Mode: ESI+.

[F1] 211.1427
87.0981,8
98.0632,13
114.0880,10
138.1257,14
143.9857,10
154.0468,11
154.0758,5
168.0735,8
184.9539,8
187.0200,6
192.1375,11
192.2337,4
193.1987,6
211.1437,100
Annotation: Ion formula C11H19N2O2+; adduct and structure open. A better scan would help confirm this. Observed at 5.4 min.

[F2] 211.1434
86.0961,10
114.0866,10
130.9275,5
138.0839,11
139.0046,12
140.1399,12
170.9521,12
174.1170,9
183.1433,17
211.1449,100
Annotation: Likely formula C11H18N2O2 ([M+H]+, ion C11H19N2O2+). Observed at 5.5 min.

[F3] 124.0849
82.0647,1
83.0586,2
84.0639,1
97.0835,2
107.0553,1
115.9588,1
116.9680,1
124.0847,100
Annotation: Ion formula probably C4H11N3Na+. A better scan would help confirm this. Observed at 8.7 min.

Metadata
Study organism: Homo sapiens
Instrument: maXis
Run details: material: culture supernatant; extract: SPE, 100% methanol elution; setting: anaerobic; strain: Bacteroides sp. 2 1 22; medium: brain heart infusion broth; method: C18 reverse phase, positive ESI, maXis Impact HD
Dataset: HMP cultures full set
Accession: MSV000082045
